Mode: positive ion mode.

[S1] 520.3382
86.097 → 59 C5H12N+
93.070 → 37
105.033 → 124 C7H5O+
149.059 → 306 C9H9O2+
150.062 → 31
184.073 → 999 C5H15NO4P+
185.074 → 38
197.012 → 35
281.082 → 36
285.062 → 66
334.093 → 175
337.100 → 30
345.064 → 31
371.078 → 62
389.087 → 31
475.106 → 116
476.108 → 72
493.115 → 94
Result: Ion C26H51NO7P+, likely [M+H]+ of C26H50NO7P; structure open. Estimated probability 0.79. RT = 6.5 min

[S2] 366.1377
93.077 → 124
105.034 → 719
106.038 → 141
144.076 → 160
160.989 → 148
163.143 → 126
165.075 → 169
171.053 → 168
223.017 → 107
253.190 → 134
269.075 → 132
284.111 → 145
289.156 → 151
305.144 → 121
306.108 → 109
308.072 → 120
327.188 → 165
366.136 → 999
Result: By mass alone: 163.143 C7H19N2O2+, 144.076 C5H10N3O2+. RT = 6.9 min

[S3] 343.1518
77.038 → 78 C6H5+
91.056 → 133
105.033 → 999 C7H5O+
149.052 → 71
153.087 → 78
159.118 → 72
173.092 → 83
179.034 → 73 C9H7O4+
183.175 → 76
209.049 → 71
214.996 → 75
215.022 → 142
237.858 → 78
250.920 → 61
251.076 → 75
265.123 → 92 C18H17O2+
308.381 → 81
341.267 → 62
Result: [M+H]+ of C20H22O5; a weak lead is Di(propylene glycol) dibenzoate, CC(COCC(C)OC(=O)c1ccccc1)OC(=O)c1ccccc1 or something close to it. This scan alone may not settle the call. Estimated probability 0.53. RT = 6.1 min.
Candidates for C20H22O5 [M+H]+, with the chance of each: Di(propylene glycol) dibenzoate, CC(COCC(C)OC(=O)c1ccccc1)OC(=O)c1ccccc1 (39%); 2-(2-benzoyloxypropoxy)propyl benzoate, CC(COC(=O)c1ccccc1)OCC(C)OC(=O)c1ccccc1 (8%); 3-(2-benzoyloxypropoxy)propyl benzoate, CC(COCCCOC(=O)c1ccccc1)OC(=O)c1ccccc1 (3%); 2-(1-benzoyloxypropan-2-yloxy)propyl benzoate, CC(COC(=O)c1ccccc1)OC(C)COC(=O)c1ccccc1 (3%); other (47%)

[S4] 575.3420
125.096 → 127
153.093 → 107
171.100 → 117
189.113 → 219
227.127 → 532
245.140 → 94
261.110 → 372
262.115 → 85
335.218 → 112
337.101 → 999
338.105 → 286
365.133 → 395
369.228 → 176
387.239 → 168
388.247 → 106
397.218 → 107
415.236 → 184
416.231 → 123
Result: Ion formula probably C29H51O11+. This scan alone may not settle the call. Some main peaks are unassigned, so the spectrum may be mixed. RT = 6.1 min

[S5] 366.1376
105.033 → 470 C7H5O+
106.037 → 145
151.107 → 42
163.073 → 164
164.076 → 35
164.982 → 45
169.993 → 54 C2H4NO8+
179.002 → 39
180.994 → 38
187.032 → 42
187.992 → 48
201.000 → 36
215.027 → 59
217.019 → 77 C4H9O10+
219.018 → 44
243.096 → 211
259.952 → 43
366.135 → 999 C14H24NO10+ (precursor)
Result: Ion formula probably C14H24NO10+. Possibly formed in the source. Estimated probability 0.56. RT = 7.1 min

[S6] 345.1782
91.053 → 184
105.034 → 630 C7H5O+
105.063 → 63
109.102 → 78
119.050 → 999 C8H7O+
120.052 → 53
149.057 → 414
149.097 → 49
150.067 → 127 C9H10O2+•
150.133 → 64
163.073 → 817
164.076 → 56
228.068 → 54
230.137 → 61
248.095 → 53
259.204 → 51
284.078 → 52
289.115 → 67
Result: Ion formula probably C15H31NaO5P+. This ion alone may not settle the call. Estimated probability 0.68. RT = 6.8 min

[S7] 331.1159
81.073 → 50
99.047 → 42
105.034 → 999 C7H5O+
105.057 → 58
107.087 → 58
121.029 → 703
122.032 → 47
123.082 → 61
135.080 → 46 C9H11O+
149.059 → 987 C9H9O2+
150.063 → 153
165.052 → 161
195.088 → 43
209.033 → 43
215.020 → 54
227.058 → 52
241.075 → 41
242.083 → 48
Result: Ion C18H19O6+, likely [M+H]+ of C18H18O6; structure open. This scan alone may not settle the call. Estimated probability 0.89. RT = 5.6 min.
Candidates for C18H18O6 [M+H]+, with the chance of each: O=C(OCCOCCOC(=O)c1ccc(O)cc1)c1ccccc1 (in silico) (12%); O=C(OCCOCCOC(=O)c1ccccc1O)c1ccccc1 (in silico) (3%); other (85%)

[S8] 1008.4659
193.115 → 225
262.107 → 338 C14H16NO4+
331.202 → 377
349.210 → 286
391.235 → 280 C22H33NO5+•
451.246 → 890 C28H35O5+
452.253 → 321 C28H36O5+•
469.256 → 332 C28H37O6+
511.264 → 999 C37H35O2+
512.270 → 406
571.295 → 803 C25H47O14+
572.296 → 309
583.648 → 307
631.313 → 632
632.317 → 309
811.360 → 214
871.394 → 222 C42H63O19+
872.405 → 292
Result: Ion formula probably C46H74NO23+. This ion alone may not settle the call. Estimated probability 0.57. RT = 6.3 min

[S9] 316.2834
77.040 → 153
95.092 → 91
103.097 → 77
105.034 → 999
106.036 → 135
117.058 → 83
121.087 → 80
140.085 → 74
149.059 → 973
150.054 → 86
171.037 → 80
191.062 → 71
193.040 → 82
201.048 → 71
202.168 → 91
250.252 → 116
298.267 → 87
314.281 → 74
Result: Ion formula probably C18H38NO3+. RT = 6.0 min

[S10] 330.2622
77.040 → 60
79.057 → 71
93.072 → 75
105.034 → 857 C7H5O+
106.039 → 177
121.097 → 47
148.094 → 64
149.059 → 999 C9H9O2+
150.064 → 116
155.042 → 51
159.040 → 58
163.032 → 61
165.127 → 47 C11H17O+
167.047 → 49
247.960 → 47
274.938 → 57
276.867 → 60
295.202 → 49
Result: Ion formula probably C18H36NO4+. Estimated probability 0.85. RT = 6.0 min

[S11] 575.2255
93.065 → 30
107.042 → 30
143.086 → 47 C11H11+
149.101 → 28
191.074 → 32
221.085 → 47
259.089 → 28
261.108 → 465 C13H18NaO4+
262.110 → 75
263.113 → 31
336.186 → 61
337.103 → 999 C18H18NaO5+
338.107 → 213
339.107 → 37
365.136 → 352
366.141 → 105
457.199 → 45
459.719 → 32
Result: Ion formula probably C31H36NaO9+. This scan alone may not settle the call. Estimated probability 0.72. RT = 5.3 min

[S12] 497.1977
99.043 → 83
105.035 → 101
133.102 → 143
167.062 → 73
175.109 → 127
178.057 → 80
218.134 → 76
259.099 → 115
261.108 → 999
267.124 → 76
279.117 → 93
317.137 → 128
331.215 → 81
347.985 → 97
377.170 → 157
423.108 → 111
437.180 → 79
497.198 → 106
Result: No annotation. RT = 5.3 min

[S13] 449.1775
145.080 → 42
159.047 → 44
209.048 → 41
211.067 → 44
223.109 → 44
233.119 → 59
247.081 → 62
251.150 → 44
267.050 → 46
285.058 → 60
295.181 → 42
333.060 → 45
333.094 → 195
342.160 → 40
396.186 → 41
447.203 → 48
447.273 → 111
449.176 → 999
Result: Ion formula probably C21H30NaO9+. This scan alone may not settle the call. RT = 5.3 min

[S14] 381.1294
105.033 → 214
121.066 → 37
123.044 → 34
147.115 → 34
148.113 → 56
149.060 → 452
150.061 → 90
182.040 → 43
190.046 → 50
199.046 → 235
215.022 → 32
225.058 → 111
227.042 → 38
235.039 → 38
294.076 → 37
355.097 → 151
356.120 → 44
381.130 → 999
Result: Likely Triethylene glycol dibenzoate, O=C(OCCOCCOCCOC(=O)c1ccccc1)c1ccccc1 (C20H22O6, [M+Na]+). RT = 6.4 min

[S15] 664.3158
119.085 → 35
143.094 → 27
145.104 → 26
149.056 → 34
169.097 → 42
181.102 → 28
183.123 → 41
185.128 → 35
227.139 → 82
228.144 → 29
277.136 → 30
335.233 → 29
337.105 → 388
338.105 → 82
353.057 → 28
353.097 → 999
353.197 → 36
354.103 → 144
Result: Ion formula probably C30H50NO15+. This ion alone may not settle the call. RT = 5.6 min

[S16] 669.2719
167.083 → 32
169.099 → 46
227.145 → 59
285.073 → 31
297.129 → 30
337.102 → 455
338.105 → 62
353.098 → 999
354.101 → 167
355.106 → 30
369.163 → 46
429.186 → 83 C22H30NaO7+
489.204 → 76
490.212 → 34
549.232 → 133 C28H37O11+
609.248 → 290 C28H42NaO13+
610.254 → 72
669.269 → 393 C30H46NaO15+ (precursor)
Result: Ion formula probably C30H46NaO15+. Estimated probability 0.69. RT = 5.6 min

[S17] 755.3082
187.111 → 38 C13H15O+
203.109 → 44
205.158 → 38 C14H21O+
253.156 → 72 C16H22NaO+
255.163 → 40
313.175 → 51 C18H26NaO3+
439.213 → 31 C17H36NaO11+
455.201 → 42 C24H32NaO7+
515.240 → 31
575.234 → 85 C26H39O14+
621.070 → 30
635.272 → 185
636.273 → 83
695.292 → 429 C34H47O15+
696.287 → 147
697.297 → 57
753.396 → 33
755.308 → 999 C34H52NaO17+ (precursor)
Result: Ion formula probably C34H52NaO17+. This scan alone may not settle the call. Estimated probability 0.89. RT = 5.8 min

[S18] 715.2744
137.059 → 165 C8H9O2+
138.062 → 26
145.028 → 174 C9H5O2+
146.033 → 46
149.059 → 57 C9H9O2+
166.086 → 36
177.054 → 999 C10H9O3+
178.056 → 128
179.063 → 36
189.092 → 45
203.107 → 74
247.060 → 73 C13H11O5+
263.102 → 32
295.129 → 35
296.135 → 23
353.094 → 34
381.126 → 29
398.169 → 24
Result: [M+H]+ of C40H42O12; best candidate, uncertain: COc1cc(C=CC(=O)OCC(Cc2ccc(O)c(OC)c2)C(COC(=O)C=Cc2ccc(O)c(OC)c2)Cc2ccc(O)c(OC)c2)ccc1O. Class: Dibenzylbutane lignans. Estimated probability 0.69. RT = 6.2 min.
Candidates for C40H42O12 [M+H]+, with the chance of each: COc1cc(C=CC(=O)OCC(Cc2ccc(O)c(OC)c2)C(COC(=O)C=Cc2ccc(O)c(OC)c2)Cc2ccc(O)c(OC)c2)ccc1O (69%); COc1ccc(C=CC(=O)OCC(Cc2ccc(O)c(OC)c2)C(COC(=O)C=Cc2ccc(O)c(OC)c2)Cc2ccc(O)c(OC)c2)cc1O (4%); other (27%)

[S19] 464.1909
77.044 → 36
99.043 → 30
105.033 → 392 C7H5O+
106.038 → 41
111.084 → 34
142.944 → 31
149.021 → 229
149.058 → 999 C9H9O2+
151.076 → 42 C9H11O2+
163.072 → 30
193.049 → 57 C10H9O4+
193.083 → 52
213.078 → 38
234.095 → 34
247.087 → 30
303.123 → 30
384.807 → 31
461.255 → 34
Result: Ion C23H30NO9+, likely [M+NH4]+ of C23H26O9; structure open. Estimated probability 0.90. RT = 5.5 min.
Candidates for C23H26O9 [M+NH4]+, with the chance of each: O=C(OCCOCCOC(=O)c1ccccc1C(=O)OCCOCCO)c1ccccc1 (in silico) (8%); O=C(OCCOCCOCCOCCOC(=O)c1ccccc1C(=O)O)c1ccccc1 (in silico) (8%); other (84%)

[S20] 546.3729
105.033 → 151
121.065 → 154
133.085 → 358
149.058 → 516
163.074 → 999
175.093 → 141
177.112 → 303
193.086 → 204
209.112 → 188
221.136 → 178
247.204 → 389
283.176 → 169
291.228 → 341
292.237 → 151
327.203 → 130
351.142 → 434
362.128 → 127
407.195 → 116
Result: By mass alone: 121.065 C8H9O+. RT = 7.1 min

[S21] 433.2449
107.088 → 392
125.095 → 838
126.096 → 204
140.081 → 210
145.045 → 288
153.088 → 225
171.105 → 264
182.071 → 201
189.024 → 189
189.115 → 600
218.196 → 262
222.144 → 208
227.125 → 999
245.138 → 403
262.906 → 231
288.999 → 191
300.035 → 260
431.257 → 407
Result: By mass alone: 140.081 C6H10N3O+. RT = 5.2 min

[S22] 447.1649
105.032 → 369 C7H5O+
123.042 → 86
125.062 → 88
149.022 → 515 C8H5O3+
149.058 → 999 C9H9O2+
150.060 → 155
193.049 → 109 C10H9O4+
229.067 → 113
231.119 → 90
241.141 → 136
243.088 → 85
254.060 → 91
259.153 → 103
281.160 → 91
327.135 → 108
353.222 → 89
375.132 → 86
388.970 → 89
Result: Ion formula probably C23H27O9+. This ion alone may not settle the call. Estimated probability 0.71. RT = 5.5 min

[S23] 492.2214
105.031 → 248
105.063 → 82
114.063 → 78
149.059 → 999 C9H9O2+
150.063 → 252
169.097 → 77
189.032 → 68
193.088 → 141 C14H11N+•
200.890 → 75
259.079 → 92 C11H15O7+
261.113 → 120 C15H17O4+
274.981 → 68
283.117 → 71 C14H19O6+
291.180 → 77 C14H27O6+
294.367 → 95
317.208 → 69
333.222 → 74 C24H29O+
433.180 → 76
Result: Ion C25H34NO9+, likely [M+NH4]+ of C25H30O9; structure open. This scan alone may not settle the call. Estimated probability 0.89. RT = 6.0 min

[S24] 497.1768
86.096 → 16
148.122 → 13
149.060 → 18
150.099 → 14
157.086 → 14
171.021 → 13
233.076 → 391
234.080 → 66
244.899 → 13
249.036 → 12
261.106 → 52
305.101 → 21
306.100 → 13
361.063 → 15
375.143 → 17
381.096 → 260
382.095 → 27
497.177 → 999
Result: Ion formula probably C25H30NaO9+. This scan alone may not settle the call. RT = 6.0 min

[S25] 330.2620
91.056 → 53
98.016 → 47
105.033 → 999 C7H5O+
111.024 → 60
119.084 → 46
141.089 → 74
149.059 → 814 C9H9O2+
149.127 → 59
150.064 → 129
177.119 → 52
181.033 → 74
186.975 → 48
206.041 → 49
241.175 → 47
243.086 → 69
249.188 → 61
261.118 → 51
295.198 → 54
Result: Ion formula probably C18H36NO4+. Estimated probability 0.85. RT = 5.9 min

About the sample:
Organism: Homo sapiens
MS platform: maXis
Study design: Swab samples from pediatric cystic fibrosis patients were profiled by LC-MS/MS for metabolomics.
Clinical group: pediatric cystic fibrosis
Method: maXis LC-MS/MS
Study: Pediatric CF samples
